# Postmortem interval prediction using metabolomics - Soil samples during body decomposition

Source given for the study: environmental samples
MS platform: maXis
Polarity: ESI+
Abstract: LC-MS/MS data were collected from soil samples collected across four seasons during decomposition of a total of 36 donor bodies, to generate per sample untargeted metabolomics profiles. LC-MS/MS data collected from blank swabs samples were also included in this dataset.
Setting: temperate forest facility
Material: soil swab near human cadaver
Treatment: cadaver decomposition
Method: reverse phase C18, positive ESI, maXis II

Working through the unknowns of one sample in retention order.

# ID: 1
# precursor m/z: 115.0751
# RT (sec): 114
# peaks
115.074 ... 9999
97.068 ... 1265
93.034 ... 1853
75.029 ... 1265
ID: Ion formula probably C6H11O2+. A better scan would help confirm this.

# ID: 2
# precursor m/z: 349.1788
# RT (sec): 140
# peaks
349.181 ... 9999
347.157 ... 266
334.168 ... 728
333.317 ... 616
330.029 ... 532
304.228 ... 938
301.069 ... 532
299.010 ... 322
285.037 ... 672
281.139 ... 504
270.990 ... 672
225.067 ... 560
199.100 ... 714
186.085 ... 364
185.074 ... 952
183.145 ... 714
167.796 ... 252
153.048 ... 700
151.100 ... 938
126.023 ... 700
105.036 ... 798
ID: Ion formula probably C14H30NaO8+. Another ion of the same compound would help confirm this.

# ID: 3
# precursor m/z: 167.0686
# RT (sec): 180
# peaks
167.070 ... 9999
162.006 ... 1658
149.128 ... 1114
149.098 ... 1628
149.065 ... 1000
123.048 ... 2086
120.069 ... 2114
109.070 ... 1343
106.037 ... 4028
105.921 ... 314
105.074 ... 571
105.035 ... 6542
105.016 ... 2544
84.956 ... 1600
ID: Ion formula probably C9H11O3+. A better scan would help confirm this.

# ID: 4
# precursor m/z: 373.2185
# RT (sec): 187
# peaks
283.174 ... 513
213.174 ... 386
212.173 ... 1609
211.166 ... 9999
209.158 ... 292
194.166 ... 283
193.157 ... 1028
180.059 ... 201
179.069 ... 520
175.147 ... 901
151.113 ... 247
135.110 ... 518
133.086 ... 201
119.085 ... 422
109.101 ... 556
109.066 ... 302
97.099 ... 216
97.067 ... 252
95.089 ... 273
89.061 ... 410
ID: Composition C19H33O7+; not identified further. A better scan would help confirm this. Much of the strong signal is not assigned to this ion.

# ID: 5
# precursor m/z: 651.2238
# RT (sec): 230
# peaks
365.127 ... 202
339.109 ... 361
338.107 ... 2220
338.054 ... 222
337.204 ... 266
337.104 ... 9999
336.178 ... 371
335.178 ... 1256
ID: Tentatively Diethylene glycol dibenzoate, O=C(OCCOCCOC(=O)c1ccccc1)c1ccccc1 (C18H18O5, [2M+Na]+). Another ion of the same compound would help confirm this. Confidence 0.51.

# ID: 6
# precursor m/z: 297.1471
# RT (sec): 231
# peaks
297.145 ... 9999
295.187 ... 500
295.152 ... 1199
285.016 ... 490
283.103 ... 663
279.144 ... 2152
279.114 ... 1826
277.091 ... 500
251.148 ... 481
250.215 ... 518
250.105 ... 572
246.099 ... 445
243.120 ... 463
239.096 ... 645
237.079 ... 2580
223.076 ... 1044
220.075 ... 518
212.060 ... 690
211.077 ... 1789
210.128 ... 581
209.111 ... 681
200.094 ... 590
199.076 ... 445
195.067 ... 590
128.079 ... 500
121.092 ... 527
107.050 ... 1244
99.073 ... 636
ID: Ion formula probably C19H21O3+.

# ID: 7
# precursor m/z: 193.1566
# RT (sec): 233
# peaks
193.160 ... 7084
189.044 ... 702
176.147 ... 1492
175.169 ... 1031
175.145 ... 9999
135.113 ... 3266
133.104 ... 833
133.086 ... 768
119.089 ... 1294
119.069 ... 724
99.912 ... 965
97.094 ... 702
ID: Composition C13H21O+; not identified further. A better scan would help confirm this.

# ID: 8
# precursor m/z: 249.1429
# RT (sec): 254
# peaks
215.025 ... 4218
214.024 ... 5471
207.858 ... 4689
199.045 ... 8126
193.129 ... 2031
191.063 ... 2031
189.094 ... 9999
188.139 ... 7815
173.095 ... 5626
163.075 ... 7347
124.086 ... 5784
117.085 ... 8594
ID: Ion formula probably C13H22NaO3+. Another ion of the same compound would help confirm this.

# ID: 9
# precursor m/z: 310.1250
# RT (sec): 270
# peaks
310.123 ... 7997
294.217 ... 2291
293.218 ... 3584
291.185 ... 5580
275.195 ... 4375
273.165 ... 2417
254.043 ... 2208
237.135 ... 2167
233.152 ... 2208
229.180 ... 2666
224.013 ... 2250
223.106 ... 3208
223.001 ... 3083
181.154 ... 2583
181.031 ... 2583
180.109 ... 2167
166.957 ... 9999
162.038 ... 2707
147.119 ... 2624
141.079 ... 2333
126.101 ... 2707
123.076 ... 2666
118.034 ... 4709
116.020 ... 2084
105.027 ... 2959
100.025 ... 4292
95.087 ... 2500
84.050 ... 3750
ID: Ion formula probably C12H25NO4PS+. A better scan would help confirm this.

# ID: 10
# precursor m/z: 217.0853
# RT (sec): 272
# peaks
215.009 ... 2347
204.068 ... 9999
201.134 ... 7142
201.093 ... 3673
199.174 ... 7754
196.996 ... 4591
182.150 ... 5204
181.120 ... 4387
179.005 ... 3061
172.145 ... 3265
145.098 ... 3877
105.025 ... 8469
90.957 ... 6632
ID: Ion formula probably C11H14NaO3+. Another ion of the same compound would help confirm this. Much of the strong signal is not assigned to this ion.

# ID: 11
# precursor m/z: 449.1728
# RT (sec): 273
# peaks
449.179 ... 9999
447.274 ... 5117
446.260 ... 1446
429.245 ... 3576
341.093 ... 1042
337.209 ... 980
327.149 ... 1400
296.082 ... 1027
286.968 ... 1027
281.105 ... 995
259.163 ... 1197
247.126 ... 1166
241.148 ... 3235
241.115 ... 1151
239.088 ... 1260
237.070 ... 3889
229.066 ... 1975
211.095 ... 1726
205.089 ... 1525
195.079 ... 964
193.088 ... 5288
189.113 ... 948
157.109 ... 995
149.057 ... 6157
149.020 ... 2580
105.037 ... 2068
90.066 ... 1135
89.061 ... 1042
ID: By mass alone: 89.061 C4H9O2+.

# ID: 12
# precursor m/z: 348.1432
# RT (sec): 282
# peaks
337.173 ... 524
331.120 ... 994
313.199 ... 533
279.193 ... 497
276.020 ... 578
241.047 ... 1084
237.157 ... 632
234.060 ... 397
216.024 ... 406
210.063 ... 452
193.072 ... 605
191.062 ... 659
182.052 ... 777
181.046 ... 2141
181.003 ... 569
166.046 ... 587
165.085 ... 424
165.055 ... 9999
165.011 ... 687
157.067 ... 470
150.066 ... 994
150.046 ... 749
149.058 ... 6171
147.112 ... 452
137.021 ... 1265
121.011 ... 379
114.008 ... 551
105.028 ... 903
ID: Ion formula probably C18H22NO6+. Confidence 0.82.
Annotated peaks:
  149.058 = C9H9O2+
  157.067 = C11H9O+
  165.055 = C9H9O3+
  193.072 = C7H13O6+
  331.120 = C18H19O6+ loss of NH3

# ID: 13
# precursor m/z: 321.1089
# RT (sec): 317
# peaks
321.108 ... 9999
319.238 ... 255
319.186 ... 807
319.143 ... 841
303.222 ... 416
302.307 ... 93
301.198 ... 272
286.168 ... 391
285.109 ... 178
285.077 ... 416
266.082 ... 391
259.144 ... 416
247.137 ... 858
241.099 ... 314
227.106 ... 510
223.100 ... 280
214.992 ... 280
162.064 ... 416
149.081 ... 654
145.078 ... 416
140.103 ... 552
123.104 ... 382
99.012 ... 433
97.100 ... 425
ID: Precursor loses C6H8O6 to 145.078. By mass alone: 97.100 C7H13+.

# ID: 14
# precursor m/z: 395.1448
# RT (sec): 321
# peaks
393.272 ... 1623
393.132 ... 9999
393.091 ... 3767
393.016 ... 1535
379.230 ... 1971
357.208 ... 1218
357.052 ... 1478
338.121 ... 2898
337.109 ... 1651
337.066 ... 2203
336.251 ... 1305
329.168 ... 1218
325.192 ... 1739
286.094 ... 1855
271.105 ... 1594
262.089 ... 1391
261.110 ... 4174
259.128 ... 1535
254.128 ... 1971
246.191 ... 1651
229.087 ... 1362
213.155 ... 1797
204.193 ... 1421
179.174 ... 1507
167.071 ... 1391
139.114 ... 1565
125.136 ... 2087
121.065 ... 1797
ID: Ion formula probably C21H24NaO6+.

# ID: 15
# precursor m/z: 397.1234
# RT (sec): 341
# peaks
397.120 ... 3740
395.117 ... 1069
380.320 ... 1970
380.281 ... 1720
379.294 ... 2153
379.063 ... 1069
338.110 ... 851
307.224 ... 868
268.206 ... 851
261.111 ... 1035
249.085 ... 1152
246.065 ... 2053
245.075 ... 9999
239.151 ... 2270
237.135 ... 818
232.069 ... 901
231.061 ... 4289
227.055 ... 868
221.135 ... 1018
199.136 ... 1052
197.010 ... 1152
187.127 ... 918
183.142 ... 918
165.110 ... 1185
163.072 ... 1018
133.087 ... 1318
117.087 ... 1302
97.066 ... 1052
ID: Ion formula probably C20H22NaO7+. Another ion of the same compound would help confirm this. Much of the strong signal is not assigned to this ion.

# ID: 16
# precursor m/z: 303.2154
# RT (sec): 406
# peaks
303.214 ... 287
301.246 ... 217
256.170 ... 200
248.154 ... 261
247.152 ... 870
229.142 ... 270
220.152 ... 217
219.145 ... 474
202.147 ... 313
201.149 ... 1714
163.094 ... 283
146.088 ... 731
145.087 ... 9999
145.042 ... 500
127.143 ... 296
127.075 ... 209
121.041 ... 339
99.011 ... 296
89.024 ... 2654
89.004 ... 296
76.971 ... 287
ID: Tentatively dibutyl 2-butoxybutanedioate, CCCCOC(=O)CC(OCCCC)C(=O)OCCCC (C16H30O5, [M+H]+). Confidence 0.70.
Ranked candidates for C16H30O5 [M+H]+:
  dibutyl 2-butoxybutanedioate, CCCCOC(=O)CC(OCCCC)C(=O)OCCCC (0.70)
  bis(2-methylpropyl) 2-(2-methylpropoxy)butanedioate, CC(C)COC(=O)CC(OCC(C)C)C(=O)OCC(C)C (0.03)
  other (0.27)
Annotated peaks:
  89.024 = C3H5O3+
  145.087 = C7H13O3+
  201.149 = C11H21O3+
  247.152 = C12H23O5+ loss of C4H8
  303.214 = C16H31O5+ precursor

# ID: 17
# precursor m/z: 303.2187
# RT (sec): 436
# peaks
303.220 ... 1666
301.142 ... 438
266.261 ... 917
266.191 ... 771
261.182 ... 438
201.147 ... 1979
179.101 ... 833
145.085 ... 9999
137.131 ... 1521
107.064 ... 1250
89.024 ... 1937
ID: Ranked ion formulas (unconfirmed): C16H31O5+ (score 0.10, explains 58%).

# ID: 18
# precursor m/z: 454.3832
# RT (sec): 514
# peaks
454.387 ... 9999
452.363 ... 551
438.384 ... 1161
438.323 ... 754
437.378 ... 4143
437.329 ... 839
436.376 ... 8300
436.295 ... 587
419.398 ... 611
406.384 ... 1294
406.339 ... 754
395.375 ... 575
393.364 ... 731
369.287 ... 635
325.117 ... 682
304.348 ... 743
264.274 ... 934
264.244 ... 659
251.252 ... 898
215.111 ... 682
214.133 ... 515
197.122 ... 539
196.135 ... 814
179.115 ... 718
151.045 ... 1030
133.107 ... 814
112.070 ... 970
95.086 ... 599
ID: Ion formula probably C27H52NO4+. A better scan would help confirm this.

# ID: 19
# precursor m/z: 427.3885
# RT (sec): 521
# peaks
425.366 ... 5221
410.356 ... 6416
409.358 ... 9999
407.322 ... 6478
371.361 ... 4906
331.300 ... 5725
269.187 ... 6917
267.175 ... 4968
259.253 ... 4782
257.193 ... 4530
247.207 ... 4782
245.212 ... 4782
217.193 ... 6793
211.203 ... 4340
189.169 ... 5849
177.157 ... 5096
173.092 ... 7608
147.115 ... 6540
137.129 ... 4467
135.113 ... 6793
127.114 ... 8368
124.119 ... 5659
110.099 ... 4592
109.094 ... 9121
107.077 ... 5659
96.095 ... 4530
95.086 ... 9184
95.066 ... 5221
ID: Ion formula probably C30H51O+. A better scan would help confirm this. Much of the strong signal is not assigned to this ion.
